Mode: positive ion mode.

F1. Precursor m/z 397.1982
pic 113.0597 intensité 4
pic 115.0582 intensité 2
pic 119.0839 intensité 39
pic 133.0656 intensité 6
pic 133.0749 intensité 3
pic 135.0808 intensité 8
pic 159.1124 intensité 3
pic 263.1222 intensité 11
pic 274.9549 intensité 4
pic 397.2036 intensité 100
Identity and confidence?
The ion is C24H29O5+. A better scan would help confirm this. RT = 153 s

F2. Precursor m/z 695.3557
pic 59.0641 intensité 15
pic 100.1135 intensité 1
pic 525.1837 intensité 1 [C25H35O8P2+ (C10H22N2 lost)]
pic 581.2452 intensité 4 [C29H43O8P2+ (C6H14N2 lost)]
pic 637.3066 intensité 14 [C33H51O8P2+ (C2H6N2 lost)]
pic 638.3134 intensité 1
pic 654.3340 intensité 4 [C33H54NO8P2+ (C2H3N lost)]
pic 693.1443 intensité 1
pic 695.3595 intensité 100 [precursor]
What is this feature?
Ion formula probably C35H57N2O8P2+. This ion alone may not settle the call. RT = 152 s

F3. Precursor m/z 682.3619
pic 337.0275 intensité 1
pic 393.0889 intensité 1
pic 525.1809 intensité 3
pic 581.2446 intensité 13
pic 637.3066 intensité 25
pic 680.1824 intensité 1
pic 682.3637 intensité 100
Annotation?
Neutral losses: C2H7N to 637.3066. Candidate ion formulas, none certain: C31H56NO15+ (94% of fragment height). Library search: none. RT = 151 s

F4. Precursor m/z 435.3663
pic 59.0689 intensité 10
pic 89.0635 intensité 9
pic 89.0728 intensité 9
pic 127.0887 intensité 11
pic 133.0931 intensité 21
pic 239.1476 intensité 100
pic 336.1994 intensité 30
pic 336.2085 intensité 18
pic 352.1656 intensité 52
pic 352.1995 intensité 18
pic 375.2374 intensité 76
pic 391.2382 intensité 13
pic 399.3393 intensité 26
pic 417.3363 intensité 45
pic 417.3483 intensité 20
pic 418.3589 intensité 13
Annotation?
Ion formula probably C24H51O6+. A better scan would help confirm this. RT = 153 s

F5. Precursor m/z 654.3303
pic 337.0252 intensité 4
pic 393.0885 intensité 4 [C15H23O8P2+]
pic 469.1188 intensité 3
pic 525.1809 intensité 12 [C25H35O8P2+ (C8H19N lost)]
pic 581.2428 intensité 31 [C29H43O8P2+ (C4H11N lost)]
pic 635.2740 intensité 1
pic 637.3052 intensité 100 [C33H51O8P2+ (NH3 lost)]
pic 654.3325 intensité 13 [precursor]
Which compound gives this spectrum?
[M+NH4]+ of C33H50O8P2; best candidate, uncertain: CC(C)(C)c1ccc(OP2(=O)OCC3(CO2)COP(=O)(Oc2ccc(C(C)(C)C)cc2C(C)(C)C)OC3)c(C(C)(C)C)c1. RT = 151 s.
Ranked candidates for C33H50O8P2 [M+NH4]+: CC(C)(C)c1ccc(OP2(=O)OCC3(CO2)COP(=O)(Oc2ccc(C(C)(C)C)cc2C(C)(C)C)OC3)c(C(C)(C)C)c1, p=63%; none of these, p=37%

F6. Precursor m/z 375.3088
pic 57.0700 intensité 1
pic 69.0742 intensité 1
pic 71.0500 intensité 4 [C4H7O+]
pic 71.0886 intensité 1
pic 83.0528 intensité 2
pic 95.0867 intensité 2
pic 101.0574 intensité 5
pic 119.0650 intensité 1
pic 123.1201 intensité 1
pic 153.1273 intensité 1
pic 239.2432 intensité 8
pic 256.9661 intensité 2
pic 257.2467 intensité 1
pic 276.1676 intensité 2
pic 287.1400 intensité 2
pic 315.2241 intensité 5
pic 317.1913 intensité 2
pic 357.3004 intensité 100 [C21H41O4+ (H2O lost)]
pic 375.3115 intensité 35 [precursor]
Annotation?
Likely formula C21H42O5 ([M+H]+, ion C21H43O5+). A better scan would help confirm this. RT = 148 s

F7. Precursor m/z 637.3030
pic 239.0472 intensité 1
pic 337.0249 intensité 7
pic 393.0882 intensité 7 [C15H23O8P2+]
pic 469.1185 intensité 5 [C21H27O8P2+ (C12H24 lost)]
pic 525.1815 intensité 22 [C25H35O8P2+ (C8H16 lost)]
pic 581.2433 intensité 64 [C29H43O8P2+ (C4H8 lost)]
pic 635.2739 intensité 1
pic 637.3054 intensité 100 [precursor]
Which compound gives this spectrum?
Ion formula probably C33H51O8P2+. This ion alone may not settle the call. RT = 151 s

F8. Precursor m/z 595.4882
pic 100.1151 intensité 3
pic 139.1091 intensité 2
pic 185.1235 intensité 4
pic 263.2334 intensité 2
pic 277.2118 intensité 3
pic 279.2303 intensité 7
pic 297.2381 intensité 4
pic 315.2626 intensité 3
pic 321.2872 intensité 3
pic 375.3619 intensité 3
pic 391.3589 intensité 13 [C26H47O2+]
pic 401.3337 intensité 5
pic 403.3499 intensité 4
pic 405.3693 intensité 9
pic 417.3483 intensité 3
pic 421.3620 intensité 3
pic 429.3822 intensité 4
pic 435.3550 intensité 11
pic 449.2570 intensité 3
pic 450.3664 intensité 5
pic 463.3857 intensité 5
pic 523.4528 intensité 4 [C36H59O2+ (H8O4 lost)]
pic 524.4482 intensité 2
pic 524.4670 intensité 3
pic 535.1855 intensité 3
pic 535.2292 intensité 3
pic 535.2542 intensité 16
pic 541.4670 intensité 6
pic 542.4601 intensité 9
pic 542.4840 intensité 2
pic 559.4711 intensité 37 [C36H63O4+ (2 H2O lost)]
pic 560.4396 intensité 6
pic 560.4767 intensité 33
pic 577.4845 intensité 100 [C36H65O5+ (H2O lost)]
pic 578.4663 intensité 3
pic 578.4924 intensité 5
Identity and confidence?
Ion formula probably C36H67O6+. A better scan would help confirm this. RT = 150 s

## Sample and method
Species: Homo sapiens
Material: plasma
Treatment: rest
Clinical group: scleroderma, low risk of PAH
Method: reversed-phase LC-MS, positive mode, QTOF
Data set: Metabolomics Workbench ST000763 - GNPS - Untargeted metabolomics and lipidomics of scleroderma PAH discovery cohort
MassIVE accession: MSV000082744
